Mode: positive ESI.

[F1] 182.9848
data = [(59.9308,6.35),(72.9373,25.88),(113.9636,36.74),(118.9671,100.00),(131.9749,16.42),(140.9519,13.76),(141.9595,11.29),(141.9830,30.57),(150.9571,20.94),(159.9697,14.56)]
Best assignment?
Reads as inorganic or metal-containing ion. Retention time: 6.9 min.

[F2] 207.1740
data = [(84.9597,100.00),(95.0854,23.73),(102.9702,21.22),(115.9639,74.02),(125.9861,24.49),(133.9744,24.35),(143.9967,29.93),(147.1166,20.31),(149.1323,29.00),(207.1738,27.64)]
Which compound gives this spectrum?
Ion formula C14H23O+; adduct and structure open. Some main peaks are unassigned, so the spectrum may be mixed. Retention time: 7.0 min.

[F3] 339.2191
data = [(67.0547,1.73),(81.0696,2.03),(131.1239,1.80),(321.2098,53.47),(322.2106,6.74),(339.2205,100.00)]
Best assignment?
Losses from the precursor: H2O to 321.2098. Ranked ion formulas (unconfirmed): C19H32ClN2O+ (score 0.15, explains 72%). Retention time: 7.0 min.

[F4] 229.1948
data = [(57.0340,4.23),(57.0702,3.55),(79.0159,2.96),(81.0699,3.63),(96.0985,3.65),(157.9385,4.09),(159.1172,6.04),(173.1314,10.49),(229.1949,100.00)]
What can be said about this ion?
Tentative composition C17H25+. Retention time: 7.0 min.

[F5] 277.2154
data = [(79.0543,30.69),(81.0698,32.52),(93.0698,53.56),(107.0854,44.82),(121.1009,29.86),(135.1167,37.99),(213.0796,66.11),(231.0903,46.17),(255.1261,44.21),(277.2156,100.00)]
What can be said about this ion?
Ion formula C18H29O2+; adduct and structure open. Retention time: 7.0 min.
Peaks: 277.2156 C18H29O2+ (precursor); 135.1167 C10H15+; 121.1009 C9H13+; 107.0854 C8H11+; 93.0698 C7H9+; 81.0698 C6H9+; 79.0543 C6H7+

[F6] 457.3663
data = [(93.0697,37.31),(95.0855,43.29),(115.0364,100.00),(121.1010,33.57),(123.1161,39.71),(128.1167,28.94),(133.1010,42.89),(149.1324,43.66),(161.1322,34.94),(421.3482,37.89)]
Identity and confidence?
C30H49O3+; most likely C30H48O3 as [M+H]+. No structure assigned. Class: Prenol lipids. Retention time: 7.0 min.
Structure candidates for C30H48O3 [M+H]+, most likely first: Beta-Boswellic acid, CC1CCC2(C)CCC3(C)C(=CCC4C5(C)CCC(O)C(C)(C(=O)O)C5CCC43C)C2C1C 0.17; Betulinic Acid, C=C(C)C1CCC2(C(=O)O)CCC3(C)C(CCC4C5(C)CCC(O)C(C)(C)C5CCC43C)C12 0.12; Aegicerin, CC1(C)CCC23COC4(CCC5C6(C)CCC(O)C(C)(C)C6CCC5(C)C4(C)CC2=O)C3C1 0.04; not listed 0.67
Peaks: 161.1322 C12H17+; 149.1324 C11H17+; 133.1010 C10H13+; 123.1161 C9H15+; 121.1010 C9H13+; 95.0855 C7H11+; 93.0697 C7H9+

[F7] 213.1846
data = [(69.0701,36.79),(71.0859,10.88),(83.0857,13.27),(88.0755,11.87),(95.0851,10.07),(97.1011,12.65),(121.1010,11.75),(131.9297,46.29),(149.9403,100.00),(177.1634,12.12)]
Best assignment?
Ion formula C13H25O2+; adduct and structure open. A better scan would help confirm this. Some main peaks are unassigned, so the spectrum may be mixed. Retention time: 7.0 min.

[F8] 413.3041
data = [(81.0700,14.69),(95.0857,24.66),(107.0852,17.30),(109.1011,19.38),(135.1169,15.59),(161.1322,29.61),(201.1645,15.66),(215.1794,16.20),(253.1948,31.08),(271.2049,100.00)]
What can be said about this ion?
C27H41O3+; most likely C27H40O3 as [M+H]+. No structure assigned. Retention time: 7.0 min.
Structure candidates for C27H40O3 [M+H]+, most likely first: C=C1CCC2(OC1)OC1CC3C4CC=C5CCCC(O)C5(C)C4CCC3(C)C1C2C 0.10; C=C1CCC2(OC1)OC1CC3C4CCC5CC(=O)CCC5(C)C4CCC3(C)C1C2C (in silico) 0.05; not listed 0.85
Peaks: 271.2049 C19H27O+; 253.1948 C19H25+; 215.1794 C16H23+; 201.1645 C15H21+; 161.1322 C12H17+; 135.1169 C10H15+; 109.1011 C8H13+; 107.0852 C8H11+; 95.0857 C7H11+; 81.0700 C6H9+

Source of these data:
Source: Mus musculus
MS platform: Q Exactive
Sample: strain: C57BL/6N; method: C18 reverse phase, positive mode, Q Exactive; extract: methanol-water (1:1); latitude and longitude as deposited: 42.06 N, 87.67 W; treatment: MV; material: stool; sleep: ad libitum; time: post stress
Study: ONR Primary - Stool
